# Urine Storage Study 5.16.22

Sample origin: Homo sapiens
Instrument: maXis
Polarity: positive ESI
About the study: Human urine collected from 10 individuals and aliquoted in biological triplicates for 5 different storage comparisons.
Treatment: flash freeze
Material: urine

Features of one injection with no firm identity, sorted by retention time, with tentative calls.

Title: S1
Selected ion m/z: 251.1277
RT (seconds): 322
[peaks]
135.0436	0.33 "C8H7O2+";
139.0390	0.41 "C7H7O3+";
140.0436	0.04;
153.0542	0.44 "C8H9O3+";
154.0562	0.04;
209.1172	1.00 "C12H17O3+";
210.1190	0.11
ID: C14H19O4+; most likely C14H18O4 as [M+H]+. No structure assigned.

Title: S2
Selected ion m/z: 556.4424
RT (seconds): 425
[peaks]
89.0597	0.53 "C4H9O2+";
133.0857	1.00 "C6H13O3+";
134.0878	0.07;
177.1127	0.22 "C8H17O4+";
221.1346	0.10;
309.1906	0.05;
327.2014	0.07 "C14H31O8+";
328.2008	0.06;
371.2296	0.54;
372.2295	0.10;
556.4405	0.08 "C28H62NO9+ (precursor)"
ID: Likely Octaethylene glycol monododecyl ether, CCCCCCCCCCCCOCCOCCOCCOCCOCCOCCOCCOCCO or a close isomer (C28H58O9, [M+NH4]+).
Structure candidates for C28H58O9 [M+NH4]+, most likely first: Octaethylene glycol monododecyl ether, CCCCCCCCCCCCOCCOCCOCCOCCOCCOCCOCCOCCO: 0.74; something else: 0.26

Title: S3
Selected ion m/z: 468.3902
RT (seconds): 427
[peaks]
80.9500	0.05;
87.0451	0.08;
89.0596	0.98;
133.0858	1.00;
134.0890	0.06;
137.0935	0.06;
151.0955	0.06 "C6H15O4+";
177.1131	0.43;
239.1484	0.05 "C10H23O6+";
283.1759	0.63;
284.1833	0.06
ID: C24H54NO7+; most likely C24H50O7 as [M+NH4]+. No structure assigned. Class: Organooxygen compounds.
Structure candidates for C24H50O7 [M+NH4]+, most likely first: Hexaethylene glycol monododecyl ether, CCCCCCCCCCCCOCCOCCOCCOCCOCCOCCO: 0.38; CCCCCCCCCCC(C)OCCOCCOCCOCCOCCOCCO (in silico): 0.05; something else: 0.57

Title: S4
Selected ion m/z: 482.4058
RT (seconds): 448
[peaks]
89.0595	0.70;
91.0709	0.04;
133.0850	1.00;
134.0909	0.06;
177.1124	0.29;
178.1178	0.06;
195.1241	0.05;
239.1465	0.05;
283.1741	0.72 "C12H27O7+";
284.1765	0.13
ID: C25H56NO7+; most likely C25H52O7 as [M+NH4]+. No structure assigned. Class: Organooxygen compounds.
Structure candidates for C25H52O7 [M+NH4]+, most likely first: CCCCCCCCCCCCCOCCOCCOCCOCCOCCOCCO: 0.27; CCCCCCCCCCCC(C)OCCOCCOCCOCCOCCOCCO (in silico): 0.08; something else: 0.65

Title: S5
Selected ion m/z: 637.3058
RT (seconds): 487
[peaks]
147.1168	0.09 "C11H15+";
239.0476	0.05;
295.1093	0.03;
337.0241	0.35 "C11H15O8P2+";
338.0274	0.04;
393.0865	0.42 "C15H23O8P2+";
394.0907	0.06;
469.1179	0.08 "C21H27O8P2+";
525.1805	0.39 "C25H35O8P2+";
526.1843	0.12;
527.1865	0.02;
581.2434	1.00 "C29H43O8P2+";
582.2466	0.34;
583.2498	0.07;
637.3063	0.32 "C33H51O8P2+ (precursor)"
ID: Ion formula probably C33H51O8P2+.
Structure candidates for C33H50O8P2 [M+H]+, most likely first: CC(C)(C)c1ccc(OP2(=O)OCC3(CO2)COP(=O)(Oc2ccc(C(C)(C)C)cc2C(C)(C)C)OC3)c(C(C)(C)C)c1: 0.47; something else: 0.53

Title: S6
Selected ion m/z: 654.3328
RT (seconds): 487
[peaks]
147.1169	0.03;
337.0239	0.11 "C11H15O8P2+";
393.0866	0.17 "C15H23O8P2+";
394.0908	0.03;
469.1181	0.04;
525.1799	0.24 "C25H35O8P2+";
526.1836	0.06;
581.2440	1.00 "C29H43O8P2+";
582.2466	0.35;
583.2503	0.06;
637.3066	0.69 "C33H51O8P2+";
638.3093	0.28;
639.3131	0.06
ID: Ion formula probably C33H54NO8P2+. This spectrum alone may not be enough to confirm it.
Structure candidates for C33H50O8P2 [M+NH4]+, most likely first: CC(C)(C)c1ccc(OP2(=O)OCC3(CO2)COP(=O)(Oc2ccc(C(C)(C)C)cc2C(C)(C)C)OC3)c(C(C)(C)C)c1: 0.30; something else: 0.70

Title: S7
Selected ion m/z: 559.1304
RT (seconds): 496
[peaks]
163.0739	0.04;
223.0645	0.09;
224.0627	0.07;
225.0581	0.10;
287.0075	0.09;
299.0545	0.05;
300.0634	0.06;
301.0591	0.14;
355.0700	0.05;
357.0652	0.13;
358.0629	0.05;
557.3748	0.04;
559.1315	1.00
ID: Likely siloxane background ion. This scan alone may not settle the call.

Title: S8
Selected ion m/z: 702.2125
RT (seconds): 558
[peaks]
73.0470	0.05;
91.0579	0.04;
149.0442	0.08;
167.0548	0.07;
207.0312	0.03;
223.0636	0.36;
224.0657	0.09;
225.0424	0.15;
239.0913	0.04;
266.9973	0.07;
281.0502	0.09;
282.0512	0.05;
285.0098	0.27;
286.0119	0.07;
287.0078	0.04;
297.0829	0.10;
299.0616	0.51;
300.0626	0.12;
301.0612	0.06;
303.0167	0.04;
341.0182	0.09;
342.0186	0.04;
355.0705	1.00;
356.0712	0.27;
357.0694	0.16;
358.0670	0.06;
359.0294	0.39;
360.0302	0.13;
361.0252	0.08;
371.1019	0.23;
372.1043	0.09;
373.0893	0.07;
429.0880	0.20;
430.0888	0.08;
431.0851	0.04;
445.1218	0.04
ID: Likely siloxane background ion.

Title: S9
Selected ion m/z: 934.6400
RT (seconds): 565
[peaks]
219.1733	0.12 "C15H23O+";
259.1693	0.29 "C17H23O2+";
260.1749	0.05;
415.1757	0.61 "C23H27O7+";
416.1774	0.19;
417.1826	0.05;
471.2375	0.67 "C27H35O7+";
472.2440	0.22 "C27H36O7+•";
473.2483	0.05;
527.3010	1.00 "C31H43O7+";
528.3049	0.27;
529.3076	0.04;
563.2291	0.17;
564.2365	0.06;
581.2383	0.41 "C32H37O10+";
582.2411	0.17;
583.3638	0.17 "C35H51O7+";
584.3606	0.07;
619.2925	0.15;
620.2897	0.07;
637.3029	0.33;
638.3010	0.16;
639.3094	0.04;
639.4283	0.11 "C42H57NO4+•";
640.4311	0.06;
675.3519	0.19;
676.3553	0.08;
693.3645	0.29 "C40H53O10+";
694.3625	0.10;
731.4141	0.20;
732.4232	0.07;
749.4282	0.22;
750.4277	0.08;
751.4315	0.04;
787.4875	0.04;
934.6390	0.04 "C56H88NO10+ (precursor)"
ID: [M+NH4]+ of C56H84O10; best candidate, uncertain: CC(C)(C)c1cc(CCC(=O)OCC(CO)(COC(=O)CCc2cc(C(C)(C)C)c(O)c(C(C)(C)C)c2)COC(=O)CCc2cc(C(C)(C)C)c(O)c(C(C)(C)C)c2)cc(C(C)(C)C)c1O. This scan alone may not settle the call.
Structure candidates for C56H84O10 [M+NH4]+, most likely first: CC(C)(C)c1cc(CCC(=O)OCC(CO)(COC(=O)CCc2cc(C(C)(C)C)c(O)c(C(C)(C)C)c2)COC(=O)CCc2cc(C(C)(C)C)c(O)c(C(C)(C)C)c2)cc(C(C)(C)C)c1O: 0.64; something else: 0.36

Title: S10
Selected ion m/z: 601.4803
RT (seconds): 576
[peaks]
209.0765	0.01;
303.2312	0.01;
321.2397	0.35 "C18H34NaO3+";
322.2435	0.09;
599.4518	0.01;
601.4807	1.00 "C36H66NaO5+ (precursor)"
ID: C36H66NaO5+; most likely C36H66O5 as [M+Na]+. No structure assigned.
Structure candidates for C36H66O5 [M+Na]+, most likely first: CCCCCCC(O)CC=CCCCCCCCC(=O)OC(=O)CCCCCCCC=CCC(O)CCCCCC: 0.07; 12-[(12R)-12-hydroxyoctadec-9-enoyl]oxyoctadec-2-enoic acid, CCCCCCC(O)CC=CCCCCCCCC(=O)OC(CCCCCC)CCCCCCCCC=CC(=O)O: 0.06; something else: 0.87

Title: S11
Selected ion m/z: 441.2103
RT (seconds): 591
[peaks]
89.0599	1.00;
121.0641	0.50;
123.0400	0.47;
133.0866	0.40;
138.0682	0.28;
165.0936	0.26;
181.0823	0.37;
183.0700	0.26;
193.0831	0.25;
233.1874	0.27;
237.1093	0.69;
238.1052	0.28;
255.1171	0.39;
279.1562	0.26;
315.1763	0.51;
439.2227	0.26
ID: Precursor loses C6H10O5 to 279.1562. Fragments with one fitting formula: 89.0599 C4H9O2+. No formula scored well. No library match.

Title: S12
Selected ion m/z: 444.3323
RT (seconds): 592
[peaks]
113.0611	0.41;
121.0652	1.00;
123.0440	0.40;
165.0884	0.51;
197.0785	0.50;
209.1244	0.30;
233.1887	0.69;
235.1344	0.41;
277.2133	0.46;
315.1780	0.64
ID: Composition C24H46NO6+; not identified further. This scan alone may not settle the call.

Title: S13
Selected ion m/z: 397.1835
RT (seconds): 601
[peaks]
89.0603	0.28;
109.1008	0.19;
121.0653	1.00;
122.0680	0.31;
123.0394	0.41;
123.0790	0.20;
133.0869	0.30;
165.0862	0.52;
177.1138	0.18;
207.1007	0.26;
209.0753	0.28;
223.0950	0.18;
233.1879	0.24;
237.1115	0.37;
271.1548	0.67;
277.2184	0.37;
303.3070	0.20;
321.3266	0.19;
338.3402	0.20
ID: Ion formula probably C18H30NaO8+. This spectrum alone may not be enough to confirm it.

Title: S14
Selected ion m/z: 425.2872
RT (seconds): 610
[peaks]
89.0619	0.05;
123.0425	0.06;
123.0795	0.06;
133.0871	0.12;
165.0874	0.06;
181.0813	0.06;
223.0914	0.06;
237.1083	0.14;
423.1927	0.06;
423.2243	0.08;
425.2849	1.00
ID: Ion formula probably C22H42NaO6+.

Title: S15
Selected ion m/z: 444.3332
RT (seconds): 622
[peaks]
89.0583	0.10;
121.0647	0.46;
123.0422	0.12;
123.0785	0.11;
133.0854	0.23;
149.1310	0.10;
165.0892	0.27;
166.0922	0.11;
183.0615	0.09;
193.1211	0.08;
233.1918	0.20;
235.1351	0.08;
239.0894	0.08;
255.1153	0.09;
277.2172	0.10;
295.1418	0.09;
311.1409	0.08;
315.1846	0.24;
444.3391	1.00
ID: Composition C24H46NO6+; not identified further. This scan alone may not settle the call.

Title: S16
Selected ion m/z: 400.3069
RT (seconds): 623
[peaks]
89.0601	0.06;
93.0704	0.13 "C7H9+";
121.0647	1.00 "C8H9O+";
123.0748	0.11;
133.0889	0.09;
135.0799	0.08 "C9H11O+";
135.1166	0.08 "C10H15+";
147.0769	0.10;
165.0908	0.41 "C10H13O2+";
166.0948	0.07;
183.0627	0.06;
209.1138	0.11;
233.1888	0.20;
234.1881	0.06;
255.1178	0.12;
271.1508	0.29;
277.2170	0.06;
280.0066	0.06;
339.1965	0.06;
400.3104	0.19
ID: Ion formula probably C22H42NO5+. This scan alone may not settle the call.
Structure candidates for C22H38O5 [M+NH4]+, most likely first: misoprostol, CCCCC(C)(O)CC=CC1C(O)CC(=O)C1CCCCCCC(=O)OC: 0.28; something else: 0.72
